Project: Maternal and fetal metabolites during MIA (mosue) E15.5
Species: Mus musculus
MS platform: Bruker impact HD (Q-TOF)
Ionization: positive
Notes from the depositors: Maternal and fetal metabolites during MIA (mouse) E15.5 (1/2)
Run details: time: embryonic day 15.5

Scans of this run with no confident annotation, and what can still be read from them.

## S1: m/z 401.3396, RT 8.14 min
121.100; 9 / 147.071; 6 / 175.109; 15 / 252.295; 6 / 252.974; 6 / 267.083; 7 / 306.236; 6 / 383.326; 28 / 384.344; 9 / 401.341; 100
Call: Tentative composition C27H45O2+.

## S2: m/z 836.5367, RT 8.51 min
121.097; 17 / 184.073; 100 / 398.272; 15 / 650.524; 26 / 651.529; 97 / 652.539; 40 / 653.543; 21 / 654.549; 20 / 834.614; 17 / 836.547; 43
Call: Ion C46H79NO10P+, likely [M+H]+ of C46H78NO10P; structure open. Class: Glycerophospholipids. A better scan would help confirm this. Estimated probability 0.81.
Peak formulas, by exact mass: m/z 184.073 C5H15NO4P+; m/z 650.524 C39H73NO4P+ (C7H6O6 lost); m/z 652.539 C39H75NO4P+ (C7H4O6 lost); m/z 836.547 precursor

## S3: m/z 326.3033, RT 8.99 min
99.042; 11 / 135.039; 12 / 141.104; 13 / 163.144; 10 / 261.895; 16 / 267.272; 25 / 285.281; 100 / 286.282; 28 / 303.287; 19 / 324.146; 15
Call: Tentative composition C20H40NO2+. A better scan would help confirm this. Much of the strong signal is not assigned to this ion.

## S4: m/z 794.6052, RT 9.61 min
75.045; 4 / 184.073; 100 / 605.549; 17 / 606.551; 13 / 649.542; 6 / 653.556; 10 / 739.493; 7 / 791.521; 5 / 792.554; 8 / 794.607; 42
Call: Probably PC O-38:5, C46H84NO7P, as [M+H]+. Estimated probability 0.85.
Peak formulas, by exact mass: m/z 184.073 C5H15NO4P+; m/z 605.549 C39H73O4+ (C7H12NO3P lost); m/z 794.607 precursor

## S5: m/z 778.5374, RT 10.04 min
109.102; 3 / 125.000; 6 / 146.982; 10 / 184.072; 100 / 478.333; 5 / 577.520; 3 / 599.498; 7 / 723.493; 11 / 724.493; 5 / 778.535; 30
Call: Ion formula C44H77NO8P+; adduct and structure open. Class: Glycerophospholipids. A better scan would help confirm this. Estimated probability 0.98.
Peak formulas, by exact mass: m/z 125.000 C2H6O4P+; m/z 184.072 C5H15NO4P+; m/z 599.498 C39H67O4+ (C5H10NO4P lost); m/z 723.493 C41H72O8P+ (C3H5N lost); m/z 778.535 precursor

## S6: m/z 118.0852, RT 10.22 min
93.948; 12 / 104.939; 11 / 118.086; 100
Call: Tentative composition C5H12NO2+.

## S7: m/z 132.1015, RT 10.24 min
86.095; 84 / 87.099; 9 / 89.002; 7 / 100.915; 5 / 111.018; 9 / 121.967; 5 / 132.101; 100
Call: Ion C6H14NO2+, likely [M+H]+ of C6H13NO2; structure open. A better scan would help confirm this. Estimated probability 0.75.
Peak formulas, by exact mass: m/z 86.095 C5H12N+ (CH2O2 lost); m/z 132.101 precursor
Possible structures for C6H13NO2 [M+H]+ (probability): Isoleucine, CCC(C)C(N)C(=O)O: 0.13; Leucine, CC(C)CC(N)C(=O)O: 0.04; none of these: 0.83

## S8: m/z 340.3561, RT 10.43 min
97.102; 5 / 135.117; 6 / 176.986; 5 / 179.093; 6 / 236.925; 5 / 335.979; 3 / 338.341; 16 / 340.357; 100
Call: Tentative composition C22H46NO+.

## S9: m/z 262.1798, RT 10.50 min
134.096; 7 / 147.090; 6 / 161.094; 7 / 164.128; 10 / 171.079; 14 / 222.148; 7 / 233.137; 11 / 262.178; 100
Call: Ion C16H24NO2+, likely [M+H]+ of C16H23NO2; structure open.

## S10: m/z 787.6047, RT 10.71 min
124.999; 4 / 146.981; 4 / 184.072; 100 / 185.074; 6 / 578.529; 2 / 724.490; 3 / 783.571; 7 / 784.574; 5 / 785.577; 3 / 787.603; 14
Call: Ion formula C44H85NO8P+; adduct and structure open. Class: Glycerophospholipids. What was isolated is the M+1 isotope of that ion. Estimated probability 0.93.

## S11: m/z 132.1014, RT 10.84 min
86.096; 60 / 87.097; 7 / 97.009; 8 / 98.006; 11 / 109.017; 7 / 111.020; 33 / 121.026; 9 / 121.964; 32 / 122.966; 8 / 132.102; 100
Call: Ion C6H14NO2+, likely [M+H]+ of C6H13NO2; structure open.

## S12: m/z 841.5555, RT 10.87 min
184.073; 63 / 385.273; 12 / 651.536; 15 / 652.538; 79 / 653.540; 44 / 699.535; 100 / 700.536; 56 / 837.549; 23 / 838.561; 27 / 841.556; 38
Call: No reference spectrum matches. No formula scored well. Precursor loses C2H8NO4P to 700.536.

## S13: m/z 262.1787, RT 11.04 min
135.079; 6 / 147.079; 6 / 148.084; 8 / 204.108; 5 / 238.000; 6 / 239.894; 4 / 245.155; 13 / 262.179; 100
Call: Tentative composition C16H24NO2+. A better scan would help confirm this.

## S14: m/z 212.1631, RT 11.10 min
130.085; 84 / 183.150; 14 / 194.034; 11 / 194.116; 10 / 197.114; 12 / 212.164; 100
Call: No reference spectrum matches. Candidate ion formulas, none certain: C12H22NO2+ (score 0.15, explains 40%).

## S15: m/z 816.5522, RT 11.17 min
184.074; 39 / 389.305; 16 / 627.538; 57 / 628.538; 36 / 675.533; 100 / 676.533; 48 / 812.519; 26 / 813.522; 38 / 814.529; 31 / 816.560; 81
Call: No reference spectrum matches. No formula scored well. Precursor loses C2H8NO4P to 675.533.
